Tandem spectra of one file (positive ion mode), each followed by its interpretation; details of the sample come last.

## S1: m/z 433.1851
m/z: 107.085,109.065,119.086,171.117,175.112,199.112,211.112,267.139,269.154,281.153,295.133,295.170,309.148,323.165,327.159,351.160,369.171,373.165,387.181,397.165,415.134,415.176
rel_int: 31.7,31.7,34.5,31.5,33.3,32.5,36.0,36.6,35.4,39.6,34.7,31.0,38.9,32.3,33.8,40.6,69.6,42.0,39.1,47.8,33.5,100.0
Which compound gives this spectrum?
Precursor loses 2 H2O to 397.165, CH2O2 to 387.181, C2H4O2 to 373.165. Formula candidates: C23H29O8+ (90% of fragment height). The first would be C23H28O8 as [M+H]+. Under C23H29O8+: fragments: 415.176 C23H27O7+, 397.165 C23H25O6+, 387.181 C22H27O6+, 373.165 C21H25O6+, 369.171 C22H25O5+, 351.160 C22H23O4+, 327.159 C20H23O4+, 323.165 C21H23O3+, 309.148 C20H21O3+, 295.170 C20H23O2+, 295.133 C19H19O3+, 269.154 C18H21O2+, 267.139 C18H19O2+, 211.112 C15H15O+, 199.112 C14H15O+, 175.112 C12H15O+, 171.117 C13H15+, 119.086 C9H11+, 109.065 C7H9O+, 107.085 C8H11+. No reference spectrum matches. It comes off at 416 s.

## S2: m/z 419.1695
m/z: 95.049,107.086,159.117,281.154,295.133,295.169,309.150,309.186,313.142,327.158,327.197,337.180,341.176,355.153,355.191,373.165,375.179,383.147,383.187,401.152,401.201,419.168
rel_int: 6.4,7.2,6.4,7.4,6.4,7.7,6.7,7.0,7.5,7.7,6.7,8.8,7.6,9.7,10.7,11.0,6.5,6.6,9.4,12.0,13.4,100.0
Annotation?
Ion formula C22H27O8+; adduct and structure open. This scan alone may not settle the call. Estimated probability 0.91. It comes off at 438 s.
Fragment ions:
- m/z 419.168 C22H27O8+ (precursor)
- m/z 373.165 C21H25O6+
- m/z 355.153 C21H23O5+
- m/z 341.176 C21H25O4+
- m/z 309.150 C20H21O3+
- m/z 295.169 C20H23O2+
- m/z 295.133 C19H19O3+
- m/z 281.154 C19H21O2+
- m/z 159.117 C12H15+
- m/z 107.086 C8H11+
- m/z 95.049 C6H7O+

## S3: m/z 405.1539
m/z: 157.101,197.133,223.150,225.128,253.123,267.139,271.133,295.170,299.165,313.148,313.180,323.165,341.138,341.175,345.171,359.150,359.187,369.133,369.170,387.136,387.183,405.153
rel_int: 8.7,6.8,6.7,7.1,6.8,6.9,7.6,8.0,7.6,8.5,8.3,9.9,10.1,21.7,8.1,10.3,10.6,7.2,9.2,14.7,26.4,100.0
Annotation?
Precursor loses 2 H2O to 369.133, CH2O2 to 359.150, CH2O2 + H2O to 341.138. Low-mass fragments fit 157.101 C12H13+. No confident formula. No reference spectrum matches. It comes off at 417 s.

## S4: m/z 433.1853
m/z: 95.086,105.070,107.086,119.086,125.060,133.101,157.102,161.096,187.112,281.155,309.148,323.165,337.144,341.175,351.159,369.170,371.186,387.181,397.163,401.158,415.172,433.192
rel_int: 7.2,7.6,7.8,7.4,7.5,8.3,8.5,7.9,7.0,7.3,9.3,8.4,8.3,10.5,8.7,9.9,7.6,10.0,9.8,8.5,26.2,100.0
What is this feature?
Precursor loses CH4O to 401.158, 2 H2O to 397.163, CH2O2 to 387.181, CH2O2 + H2O to 369.170. Low-mass fragments fit 157.102 C12H13+, 133.101 C10H13+, 125.060 C7H9O2+, 119.086 C9H11+, 107.086 C8H11+, 105.070 C8H9+, 95.086 C7H11+. No confident formula. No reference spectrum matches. It comes off at 434 s.

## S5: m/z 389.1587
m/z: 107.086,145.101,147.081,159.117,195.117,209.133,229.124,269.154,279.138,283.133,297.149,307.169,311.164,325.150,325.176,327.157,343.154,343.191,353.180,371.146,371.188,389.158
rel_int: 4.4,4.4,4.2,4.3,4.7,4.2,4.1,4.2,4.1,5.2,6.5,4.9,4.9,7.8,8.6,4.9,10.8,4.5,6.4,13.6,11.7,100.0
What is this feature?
Tentative composition C19H26NaO7+. Estimated probability 0.74. It comes off at 428 s.
Fragment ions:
- m/z 389.158 C19H26NaO7+ (precursor)
- m/z 371.146 C19H24NaO6+
- m/z 327.157 C18H24NaO4+
- m/z 297.149 C19H21O3+
- m/z 283.133 C18H19O3+
- m/z 269.154 C18H21O2+
- m/z 209.133 C16H17+
- m/z 195.117 C15H15+
- m/z 159.117 C12H15+
- m/z 147.081 C10H11O+
- m/z 145.101 C11H13+
- m/z 107.086 C8H11+

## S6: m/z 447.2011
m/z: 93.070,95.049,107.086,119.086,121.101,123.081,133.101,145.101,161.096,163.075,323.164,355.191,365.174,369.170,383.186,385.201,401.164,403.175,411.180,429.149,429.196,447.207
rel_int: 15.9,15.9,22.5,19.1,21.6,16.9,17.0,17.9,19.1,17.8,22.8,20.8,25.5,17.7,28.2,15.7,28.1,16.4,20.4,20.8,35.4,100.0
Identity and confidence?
Tentative composition C24H31O8+. Estimated probability 0.89. It comes off at 426 s.
Fragment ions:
- m/z 447.207 C24H31O8+ (precursor)
- m/z 411.180 C24H27O6+
- m/z 403.175 C22H27O7+
- m/z 385.201 C23H29O5+
- m/z 383.186 C23H27O5+
- m/z 369.170 C22H25O5+
- m/z 355.191 C22H27O4+
- m/z 323.164 C21H23O3+
- m/z 163.075 C10H11O2+
- m/z 161.096 C11H13O+
- m/z 145.101 C11H13+
- m/z 133.101 C10H13+
- m/z 123.081 C8H11O+
- m/z 121.101 C9H13+
- m/z 119.086 C9H11+
- m/z 107.086 C8H11+
- m/z 95.049 C6H7O+
- m/z 93.070 C7H9+

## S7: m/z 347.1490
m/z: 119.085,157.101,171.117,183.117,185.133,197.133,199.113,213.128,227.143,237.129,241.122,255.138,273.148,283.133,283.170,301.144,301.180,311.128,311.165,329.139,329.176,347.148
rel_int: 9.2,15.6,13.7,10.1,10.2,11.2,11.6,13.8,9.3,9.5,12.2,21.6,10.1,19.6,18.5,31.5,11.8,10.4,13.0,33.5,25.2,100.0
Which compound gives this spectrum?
Ion C19H23O6+, likely [M+H]+ of C19H22O6; structure open. Estimated probability 0.78. It comes off at 413 s.
Candidates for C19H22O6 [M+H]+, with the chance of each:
- Gibberellic acid, C=C1CC23CC1(O)CCC2C12C=CC(O)C(C)(C(=O)O1)C2C3C(=O)O (0.17)
- Ponalactone A, CC(C)C1OC(=O)C=C2C1=CC1OC(=O)C3(C)C(O)C4OC4C2(C)C13 (0.06)
- not listed (0.77)
Fragment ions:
- m/z 347.148 C19H23O6+ (precursor)
- m/z 329.139 C19H21O5+
- m/z 311.128 C19H19O4+
- m/z 301.144 C18H21O4+
- m/z 283.133 C18H19O3+
- m/z 273.148 C17H21O3+
- m/z 255.138 C17H19O2+
- m/z 241.122 C16H17O2+
- m/z 227.143 C16H19O+
- m/z 213.128 C15H17O+
- m/z 199.113 C14H15O+
- m/z 197.133 C15H17+
- m/z 185.133 C14H17+
- m/z 183.117 C14H15+
- m/z 171.117 C13H15+
- m/z 157.101 C12H13+
- m/z 119.085 C9H11+

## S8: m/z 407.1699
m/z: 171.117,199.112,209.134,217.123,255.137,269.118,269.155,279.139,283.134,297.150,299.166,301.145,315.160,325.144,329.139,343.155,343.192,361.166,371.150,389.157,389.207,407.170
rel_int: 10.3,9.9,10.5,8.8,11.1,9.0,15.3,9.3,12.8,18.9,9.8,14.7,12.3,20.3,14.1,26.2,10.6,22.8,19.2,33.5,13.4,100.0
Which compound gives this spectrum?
Ion C21H27O8+, likely [M+H]+ of C21H26O8; structure open. Estimated probability 0.84. It comes off at 416 s.
Fragment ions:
- m/z 407.170 C21H27O8+ (precursor)
- m/z 371.150 C21H23O6+
- m/z 361.166 C20H25O6+
- m/z 343.155 C20H23O5+
- m/z 329.139 C19H21O5+
- m/z 325.144 C20H21O4+
- m/z 315.160 C19H23O4+
- m/z 297.150 C19H21O3+
- m/z 279.139 C19H19O2+
- m/z 269.155 C18H21O2+
- m/z 269.118 C17H17O3+
- m/z 217.123 C14H17O2+
- m/z 199.112 C14H15O+
- m/z 171.117 C13H15+

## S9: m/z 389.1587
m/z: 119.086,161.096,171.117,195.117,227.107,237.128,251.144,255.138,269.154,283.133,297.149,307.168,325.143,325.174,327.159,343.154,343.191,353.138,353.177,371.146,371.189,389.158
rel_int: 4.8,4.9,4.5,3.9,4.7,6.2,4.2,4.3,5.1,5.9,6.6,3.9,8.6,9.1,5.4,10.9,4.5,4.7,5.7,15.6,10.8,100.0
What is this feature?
Tentative composition C19H26NaO7+. Estimated probability 0.74. It comes off at 409 s.
Fragment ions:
- m/z 389.158 C19H26NaO7+ (precursor)
- m/z 371.146 C19H24NaO6+
- m/z 297.149 C19H21O3+
- m/z 283.133 C18H19O3+
- m/z 269.154 C18H21O2+
- m/z 255.138 C17H19O2+
- m/z 251.144 C18H19O+
- m/z 237.128 C17H17O+
- m/z 227.107 C15H15O2+
- m/z 195.117 C15H15+
- m/z 171.117 C13H15+
- m/z 161.096 C11H13O+
- m/z 119.086 C9H11+

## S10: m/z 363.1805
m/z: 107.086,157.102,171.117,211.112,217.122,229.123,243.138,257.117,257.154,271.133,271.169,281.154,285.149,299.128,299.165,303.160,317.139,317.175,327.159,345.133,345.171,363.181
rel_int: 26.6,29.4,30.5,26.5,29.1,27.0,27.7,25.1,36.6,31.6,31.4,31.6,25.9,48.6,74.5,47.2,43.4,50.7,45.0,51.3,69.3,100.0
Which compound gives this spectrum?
Ion C20H27O6+, likely [M+H]+ of C20H26O6; structure open. Estimated probability 0.90. It comes off at 412 s.
Fragment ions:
- m/z 363.181 C20H27O6+ (precursor)
- m/z 345.171 C20H25O5+
- m/z 327.159 C20H23O4+
- m/z 317.175 C19H25O4+
- m/z 317.139 C18H21O5+
- m/z 303.160 C18H23O4+
- m/z 299.165 C19H23O3+
- m/z 299.128 C18H19O4+
- m/z 285.149 C18H21O3+
- m/z 281.154 C19H21O2+
- m/z 271.169 C18H23O2+
- m/z 271.133 C17H19O3+
- m/z 257.154 C17H21O2+
- m/z 257.117 C16H17O3+
- m/z 243.138 C16H19O2+
- m/z 229.123 C15H17O2+
- m/z 217.122 C14H17O2+
- m/z 211.112 C15H15O+
- m/z 171.117 C13H15+
- m/z 157.102 C12H13+
- m/z 107.086 C8H11+

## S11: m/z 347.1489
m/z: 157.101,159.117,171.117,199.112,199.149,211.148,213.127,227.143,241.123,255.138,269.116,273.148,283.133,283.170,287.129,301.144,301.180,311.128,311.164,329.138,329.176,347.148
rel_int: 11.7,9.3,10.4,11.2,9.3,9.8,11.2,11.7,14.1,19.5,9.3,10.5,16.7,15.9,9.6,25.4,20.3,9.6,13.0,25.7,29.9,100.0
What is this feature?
Ion C19H23O6+, likely [M+H]+ of C19H22O6; structure open. Estimated probability 0.77. It comes off at 425 s.
Candidates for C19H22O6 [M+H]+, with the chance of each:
- Gibberellic acid, C=C1CC23CC1(O)CCC2C12C=CC(O)C(C)(C(=O)O1)C2C3C(=O)O (0.17)
- Ponalactone A, CC(C)C1OC(=O)C=C2C1=CC1OC(=O)C3(C)C(O)C4OC4C2(C)C13 (0.06)
- not listed (0.77)
Fragment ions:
- m/z 347.148 C19H23O6+ (precursor)
- m/z 329.138 C19H21O5+
- m/z 311.128 C19H19O4+
- m/z 301.144 C18H21O4+
- m/z 287.129 C17H19O4+
- m/z 283.133 C18H19O3+
- m/z 273.148 C17H21O3+
- m/z 255.138 C17H19O2+
- m/z 241.123 C16H17O2+
- m/z 227.143 C16H19O+
- m/z 213.127 C15H17O+
- m/z 211.148 C16H19+
- m/z 199.149 C15H19+
- m/z 199.112 C14H15O+
- m/z 171.117 C13H15+
- m/z 159.117 C12H15+
- m/z 157.101 C12H13+

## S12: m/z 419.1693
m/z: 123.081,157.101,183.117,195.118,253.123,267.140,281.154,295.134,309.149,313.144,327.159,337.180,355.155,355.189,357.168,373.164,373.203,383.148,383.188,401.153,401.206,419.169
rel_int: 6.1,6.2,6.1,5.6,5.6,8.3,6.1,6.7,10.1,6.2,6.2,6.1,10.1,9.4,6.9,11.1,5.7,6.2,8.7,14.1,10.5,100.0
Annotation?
Tentative composition C22H27O8+. This scan alone may not settle the call. Estimated probability 0.86. It comes off at 423 s.
Fragment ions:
- m/z 419.169 C22H27O8+ (precursor)
- m/z 373.164 C21H25O6+
- m/z 355.155 C21H23O5+
- m/z 327.159 C20H23O4+
- m/z 313.144 C19H21O4+
- m/z 309.149 C20H21O3+
- m/z 295.134 C19H19O3+
- m/z 281.154 C19H21O2+
- m/z 253.123 C17H17O2+
- m/z 195.118 C15H15+
- m/z 183.117 C14H15+
- m/z 157.101 C12H13+
- m/z 123.081 C8H11O+

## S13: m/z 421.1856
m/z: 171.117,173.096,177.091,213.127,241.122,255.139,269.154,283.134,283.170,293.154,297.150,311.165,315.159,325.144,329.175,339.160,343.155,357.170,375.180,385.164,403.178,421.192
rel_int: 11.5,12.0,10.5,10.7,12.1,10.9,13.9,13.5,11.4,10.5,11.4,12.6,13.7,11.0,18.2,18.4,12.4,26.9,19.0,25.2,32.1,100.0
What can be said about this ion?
Precursor loses 2 H2O to 385.164, CH2O2 to 375.180, CH2O2 + H2O to 357.170, C6H12O6 to 241.122. Low-mass fragments fit 171.117 C13H15+. No confident formula. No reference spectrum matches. It comes off at 423 s.

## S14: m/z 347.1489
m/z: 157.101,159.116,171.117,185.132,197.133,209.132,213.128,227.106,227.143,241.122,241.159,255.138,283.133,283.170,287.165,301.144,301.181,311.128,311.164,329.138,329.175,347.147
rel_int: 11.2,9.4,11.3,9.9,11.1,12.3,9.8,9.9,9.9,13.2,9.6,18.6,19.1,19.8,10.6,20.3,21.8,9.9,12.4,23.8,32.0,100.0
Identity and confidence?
Ion C19H23O6+, likely [M+H]+ of C19H22O6; structure open. Estimated probability 0.77. It comes off at 438 s.
Candidates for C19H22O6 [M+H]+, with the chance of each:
- Gibberellic acid, C=C1CC23CC1(O)CCC2C12C=CC(O)C(C)(C(=O)O1)C2C3C(=O)O (0.08)
- Ponalactone A, CC(C)C1OC(=O)C=C2C1=CC1OC(=O)C3(C)C(O)C4OC4C2(C)C13 (0.06)
- not listed (0.86)
Fragment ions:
- m/z 347.147 C19H23O6+ (precursor)
- m/z 329.138 C19H21O5+
- m/z 311.128 C19H19O4+
- m/z 301.144 C18H21O4+
- m/z 283.133 C18H19O3+
- m/z 255.138 C17H19O2+
- m/z 241.159 C17H21O+
- m/z 241.122 C16H17O2+
- m/z 227.143 C16H19O+
- m/z 227.106 C15H15O2+
- m/z 213.128 C15H17O+
- m/z 209.132 C16H17+
- m/z 197.133 C15H17+
- m/z 185.132 C14H17+
- m/z 171.117 C13H15+
- m/z 159.116 C12H15+
- m/z 157.101 C12H13+

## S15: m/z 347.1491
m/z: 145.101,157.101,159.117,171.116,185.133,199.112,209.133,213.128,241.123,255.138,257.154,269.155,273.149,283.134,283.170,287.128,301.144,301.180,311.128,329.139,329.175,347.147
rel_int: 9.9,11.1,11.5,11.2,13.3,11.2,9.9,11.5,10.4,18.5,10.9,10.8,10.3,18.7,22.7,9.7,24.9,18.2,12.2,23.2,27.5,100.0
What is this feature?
Ion C19H23O6+, likely [M+H]+ of C19H22O6; structure open. Estimated probability 0.77. It comes off at 431 s.
Candidates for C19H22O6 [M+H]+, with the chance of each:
- Gibberellic acid, C=C1CC23CC1(O)CCC2C12C=CC(O)C(C)(C(=O)O1)C2C3C(=O)O (0.17)
- Ponalactone A, CC(C)C1OC(=O)C=C2C1=CC1OC(=O)C3(C)C(O)C4OC4C2(C)C13 (0.06)
- not listed (0.77)
Fragment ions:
- m/z 347.147 C19H23O6+ (precursor)
- m/z 329.139 C19H21O5+
- m/z 311.128 C19H19O4+
- m/z 301.144 C18H21O4+
- m/z 287.128 C17H19O4+
- m/z 283.134 C18H19O3+
- m/z 273.149 C17H21O3+
- m/z 257.154 C17H21O2+
- m/z 255.138 C17H19O2+
- m/z 241.123 C16H17O2+
- m/z 213.128 C15H17O+
- m/z 209.133 C16H17+
- m/z 199.112 C14H15O+
- m/z 185.133 C14H17+
- m/z 171.116 C13H15+
- m/z 159.117 C12H15+
- m/z 157.101 C12H13+
- m/z 145.101 C11H13+

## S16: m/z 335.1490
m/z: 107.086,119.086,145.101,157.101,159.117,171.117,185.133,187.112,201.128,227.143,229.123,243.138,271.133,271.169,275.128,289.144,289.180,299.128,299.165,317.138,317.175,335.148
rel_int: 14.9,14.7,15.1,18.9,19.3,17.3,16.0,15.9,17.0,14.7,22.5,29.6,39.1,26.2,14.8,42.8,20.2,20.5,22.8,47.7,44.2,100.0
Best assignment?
Ion C18H23O6+, likely [M+H]+ of C18H22O6; structure open. Estimated probability 0.74. It comes off at 434 s.
Fragment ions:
- m/z 335.148 C18H23O6+ (precursor)
- m/z 317.138 C18H21O5+
- m/z 299.128 C18H19O4+
- m/z 289.144 C17H21O4+
- m/z 275.128 C16H19O4+
- m/z 271.133 C17H19O3+
- m/z 243.138 C16H19O2+
- m/z 229.123 C15H17O2+
- m/z 227.143 C16H19O+
- m/z 201.128 C14H17O+
- m/z 187.112 C13H15O+
- m/z 185.133 C14H17+
- m/z 171.117 C13H15+
- m/z 159.117 C12H15+
- m/z 157.101 C12H13+
- m/z 145.101 C11H13+
- m/z 119.086 C9H11+
- m/z 107.086 C8H11+

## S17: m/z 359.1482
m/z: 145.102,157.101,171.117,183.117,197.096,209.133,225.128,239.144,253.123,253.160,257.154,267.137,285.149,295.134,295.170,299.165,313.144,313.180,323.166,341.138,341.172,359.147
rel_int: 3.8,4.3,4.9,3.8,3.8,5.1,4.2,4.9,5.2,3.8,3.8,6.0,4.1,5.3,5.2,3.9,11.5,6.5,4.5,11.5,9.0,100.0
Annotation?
Tentative composition C18H24NaO6+. Estimated probability 0.72. It comes off at 427 s.
Fragment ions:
- m/z 359.147 C18H24NaO6+ (precursor)
- m/z 285.149 C18H21O3+
- m/z 257.154 C17H21O2+
- m/z 253.123 C17H17O2+
- m/z 239.144 C17H19O+
- m/z 225.128 C16H17O+
- m/z 209.133 C16H17+
- m/z 197.096 C14H13O+
- m/z 183.117 C14H15+
- m/z 171.117 C13H15+
- m/z 157.101 C12H13+
- m/z 145.102 C11H13+

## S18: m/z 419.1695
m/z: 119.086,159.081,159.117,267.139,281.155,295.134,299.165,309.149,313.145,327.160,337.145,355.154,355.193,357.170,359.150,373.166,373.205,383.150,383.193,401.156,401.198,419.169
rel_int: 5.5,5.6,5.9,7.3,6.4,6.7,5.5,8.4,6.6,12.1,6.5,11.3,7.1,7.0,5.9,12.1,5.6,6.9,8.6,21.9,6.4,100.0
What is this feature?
Tentative composition C22H27O8+. Estimated probability 0.73. It comes off at 417 s.
Fragment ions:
- m/z 419.169 C22H27O8+ (precursor)
- m/z 383.150 C22H23O6+
- m/z 373.166 C21H25O6+
- m/z 359.150 C20H23O6+
- m/z 357.170 C21H25O5+
- m/z 355.154 C21H23O5+
- m/z 337.145 C21H21O4+
- m/z 327.160 C20H23O4+
- m/z 313.145 C19H21O4+
- m/z 309.149 C20H21O3+
- m/z 299.165 C19H23O3+
- m/z 295.134 C19H19O3+
- m/z 281.155 C19H21O2+
- m/z 267.139 C18H19O2+
- m/z 159.117 C12H15+
- m/z 159.081 C11H11O+
- m/z 119.086 C9H11+

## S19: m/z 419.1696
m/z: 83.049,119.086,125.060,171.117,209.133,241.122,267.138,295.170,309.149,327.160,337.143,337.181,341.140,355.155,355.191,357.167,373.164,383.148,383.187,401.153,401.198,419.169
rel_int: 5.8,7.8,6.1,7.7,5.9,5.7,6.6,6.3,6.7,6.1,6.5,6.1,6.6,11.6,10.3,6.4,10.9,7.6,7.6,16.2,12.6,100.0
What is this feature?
Tentative composition C22H27O8+. This scan alone may not settle the call. Estimated probability 0.84. It comes off at 429 s.
Fragment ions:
- m/z 419.169 C22H27O8+ (precursor)
- m/z 373.164 C21H25O6+
- m/z 355.155 C21H23O5+
- m/z 341.140 C20H21O5+
- m/z 327.160 C20H23O4+
- m/z 309.149 C20H21O3+
- m/z 295.170 C20H23O2+
- m/z 267.138 C18H19O2+
- m/z 241.122 C16H17O2+
- m/z 209.133 C16H17+
- m/z 171.117 C13H15+
- m/z 125.060 C7H9O2+
- m/z 119.086 C9H11+
- m/z 83.049 C5H7O+

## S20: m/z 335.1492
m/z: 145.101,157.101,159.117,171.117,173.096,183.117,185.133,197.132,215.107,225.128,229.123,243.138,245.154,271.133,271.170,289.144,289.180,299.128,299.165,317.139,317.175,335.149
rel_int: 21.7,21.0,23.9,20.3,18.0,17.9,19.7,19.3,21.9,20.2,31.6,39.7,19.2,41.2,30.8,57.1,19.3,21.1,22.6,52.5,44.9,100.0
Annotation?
Ion C18H23O6+, likely [M+H]+ of C18H22O6; structure open. Estimated probability 0.74. It comes off at 422 s.
Fragment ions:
- m/z 335.149 C18H23O6+ (precursor)
- m/z 317.139 C18H21O5+
- m/z 299.128 C18H19O4+
- m/z 289.144 C17H21O4+
- m/z 271.133 C17H19O3+
- m/z 245.154 C16H21O2+
- m/z 243.138 C16H19O2+
- m/z 229.123 C15H17O2+
- m/z 225.128 C16H17O+
- m/z 215.107 C14H15O2+
- m/z 197.132 C15H17+
- m/z 185.133 C14H17+
- m/z 183.117 C14H15+
- m/z 173.096 C12H13O+
- m/z 171.117 C13H15+
- m/z 159.117 C12H15+
- m/z 157.101 C12H13+
- m/z 145.101 C11H13+

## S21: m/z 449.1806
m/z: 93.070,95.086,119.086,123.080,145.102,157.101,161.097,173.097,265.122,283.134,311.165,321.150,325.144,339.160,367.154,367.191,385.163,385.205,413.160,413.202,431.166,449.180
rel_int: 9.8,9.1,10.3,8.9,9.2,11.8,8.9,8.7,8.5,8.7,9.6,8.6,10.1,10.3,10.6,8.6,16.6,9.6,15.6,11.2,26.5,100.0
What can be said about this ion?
Tentative composition C23H29O9+. Estimated probability 0.84. It comes off at 413 s.
Fragment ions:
- m/z 449.180 C23H29O9+ (precursor)
- m/z 413.160 C23H25O7+
- m/z 367.154 C22H23O5+
- m/z 339.160 C21H23O4+
- m/z 325.144 C20H21O4+
- m/z 311.165 C20H23O3+
- m/z 283.134 C18H19O3+
- m/z 265.122 C18H17O2+
- m/z 173.097 C12H13O+
- m/z 161.097 C11H13O+
- m/z 157.101 C12H13+
- m/z 145.102 C11H13+
- m/z 123.080 C8H11O+
- m/z 119.086 C9H11+
- m/z 95.086 C7H11+
- m/z 93.070 C7H9+

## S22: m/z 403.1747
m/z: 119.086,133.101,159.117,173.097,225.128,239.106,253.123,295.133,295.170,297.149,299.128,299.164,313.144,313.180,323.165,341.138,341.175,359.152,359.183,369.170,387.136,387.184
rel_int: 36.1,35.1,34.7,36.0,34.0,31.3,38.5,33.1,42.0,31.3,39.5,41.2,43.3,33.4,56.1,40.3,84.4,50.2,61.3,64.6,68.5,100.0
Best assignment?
Reads as metal adduct ion. Estimated probability 0.76. It comes off at 421 s.

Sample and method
Source given for the study: environmental samples
Acquired on: Q Exactive
Sample: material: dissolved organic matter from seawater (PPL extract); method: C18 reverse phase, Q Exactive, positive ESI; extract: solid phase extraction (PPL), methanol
Project: Lab ETNP 2017 and 2018
